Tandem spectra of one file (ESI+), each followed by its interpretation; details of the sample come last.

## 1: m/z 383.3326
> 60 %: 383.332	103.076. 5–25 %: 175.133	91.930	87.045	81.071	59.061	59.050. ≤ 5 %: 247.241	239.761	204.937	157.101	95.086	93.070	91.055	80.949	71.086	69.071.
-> Fragments with one fitting formula: 95.086 C7H11+, 91.055 C7H7+, 87.045 C4H7O2+, 81.071 C6H9+, 69.071 C5H9+, 59.061 C2H7N2+, 59.050 C3H7O+. Elutes at 22 s.

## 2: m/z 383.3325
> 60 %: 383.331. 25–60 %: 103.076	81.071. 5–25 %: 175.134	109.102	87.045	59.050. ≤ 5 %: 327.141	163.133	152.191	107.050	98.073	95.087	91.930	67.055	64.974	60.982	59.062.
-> Best ion formula, uncertain: C27H43O+. A better scan would help confirm this. Elutes at 47 s.

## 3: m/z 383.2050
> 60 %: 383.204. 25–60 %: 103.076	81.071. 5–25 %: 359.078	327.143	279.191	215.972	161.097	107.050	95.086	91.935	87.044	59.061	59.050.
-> Best ion formula, uncertain: C16H27N6O5+. The call may need more than this one scan. Elutes at 51 s.
Structure candidates for C16H26N6O5 [M+H]+, most likely first: PyroGlu-Pro-Arg, NC(N)=NCCCC(NC(=O)C1CCCN1C(=O)C1CCC(=O)N1)C(=O)O: 0.30; none of these: 0.70
Peaks: m/z 59.050 C3H7O+; m/z 59.061 C2H7N2+; m/z 81.071 C6H9+; m/z 87.044 C4H7O2+; m/z 95.086 C7H11+; m/z 103.076 C5H11O2+; m/z 107.050 C7H7O+; m/z 161.097 C11H13O+; m/z 327.143 C12H19N6O5+ (loss of C4H8); m/z 383.204 C16H27N6O5+ (precursor)

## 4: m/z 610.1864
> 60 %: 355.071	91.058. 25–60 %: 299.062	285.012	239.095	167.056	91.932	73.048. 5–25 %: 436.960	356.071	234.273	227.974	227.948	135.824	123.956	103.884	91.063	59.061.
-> Likely siloxane background ion. Elutes at 4 s.

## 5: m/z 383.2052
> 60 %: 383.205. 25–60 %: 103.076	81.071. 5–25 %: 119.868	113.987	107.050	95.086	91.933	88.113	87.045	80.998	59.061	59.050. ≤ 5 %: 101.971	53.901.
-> Best ion formula, uncertain: C16H27N6O5+. The call may need more than this one scan. Elutes at 27 s.
Structure candidates for C16H26N6O5 [M+H]+, most likely first: PyroGlu-Pro-Arg, NC(N)=NCCCC(NC(=O)C1CCCN1C(=O)C1CCC(=O)N1)C(=O)O: 0.26; none of these: 0.74
Peaks: m/z 59.050 C3H7O+; m/z 59.061 C2H7N2+; m/z 80.998 C4HO2+; m/z 81.071 C6H9+; m/z 87.045 C4H7O2+; m/z 88.113 C5H14N+; m/z 95.086 C7H11+; m/z 103.076 C5H11O2+; m/z 107.050 C7H7O+; m/z 383.205 C16H27N6O5+ (precursor)

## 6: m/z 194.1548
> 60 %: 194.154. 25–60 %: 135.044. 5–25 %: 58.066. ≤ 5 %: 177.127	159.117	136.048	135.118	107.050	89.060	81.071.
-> Ion C12H20NO+, likely [M+H]+ of C12H19NO; structure open. Elutes at 38 s.

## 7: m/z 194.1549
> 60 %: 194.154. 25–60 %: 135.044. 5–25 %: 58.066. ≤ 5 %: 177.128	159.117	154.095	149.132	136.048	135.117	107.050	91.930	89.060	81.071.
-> Ion C12H20NO+, likely [M+H]+ of C12H19NO; structure open. Elutes at 3 s.

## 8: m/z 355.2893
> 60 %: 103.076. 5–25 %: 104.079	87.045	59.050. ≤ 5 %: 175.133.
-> Ion C17H40NO6+, likely [M+NH4]+ of C17H36O6; structure open. The selected precursor is its M+1 isotope peak. Elutes at 17 s.

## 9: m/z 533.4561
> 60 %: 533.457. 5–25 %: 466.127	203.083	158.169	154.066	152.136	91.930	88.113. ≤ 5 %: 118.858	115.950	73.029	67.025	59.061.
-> The ion is C32H62NaO4+. This ion alone may not settle the call. Elutes at 4 s.

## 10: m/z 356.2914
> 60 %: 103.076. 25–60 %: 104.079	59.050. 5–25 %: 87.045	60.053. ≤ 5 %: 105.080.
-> Ion C17H40NO6+, likely [M+NH4]+ of C17H36O6; structure open. The selected precursor is its M+2 isotope peak. Elutes at 59 s.

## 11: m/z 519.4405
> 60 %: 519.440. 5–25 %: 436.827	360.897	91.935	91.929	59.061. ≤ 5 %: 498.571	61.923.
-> The ion is C31H60NaO4+. This ion alone may not settle the call. Elutes at 4 s.

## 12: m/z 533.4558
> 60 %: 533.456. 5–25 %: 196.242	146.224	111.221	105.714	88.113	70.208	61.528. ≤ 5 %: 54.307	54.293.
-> The ion is C32H62NaO4+. This ion alone may not settle the call. Elutes at 48 s.

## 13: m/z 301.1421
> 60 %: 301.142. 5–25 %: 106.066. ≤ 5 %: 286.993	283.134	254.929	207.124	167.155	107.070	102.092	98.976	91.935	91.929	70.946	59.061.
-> Mass differences fit H2O to 283.134. Fragments with one fitting formula: 167.155 C10H19N2+, 106.066 C7H8N+, 59.061 C2H7N2+. Elutes at 27 s.

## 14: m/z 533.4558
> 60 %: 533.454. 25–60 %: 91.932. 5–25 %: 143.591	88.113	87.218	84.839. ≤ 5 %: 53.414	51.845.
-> The ion is C32H62NaO4+. This ion alone may not settle the call. Elutes at 57 s.

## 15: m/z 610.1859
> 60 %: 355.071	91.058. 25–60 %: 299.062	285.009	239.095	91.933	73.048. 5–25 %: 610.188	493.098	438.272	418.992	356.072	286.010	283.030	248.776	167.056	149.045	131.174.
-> Likely siloxane background ion. Elutes at 31 s.

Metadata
Species: Homo sapiens
Acquired on: Q-Exactive
Preparation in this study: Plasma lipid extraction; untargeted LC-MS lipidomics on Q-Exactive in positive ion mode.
Clinical group: early-stage lung cancer
Method: positive mode LC-MS, Q-Exactive
Material: plasma
Dataset: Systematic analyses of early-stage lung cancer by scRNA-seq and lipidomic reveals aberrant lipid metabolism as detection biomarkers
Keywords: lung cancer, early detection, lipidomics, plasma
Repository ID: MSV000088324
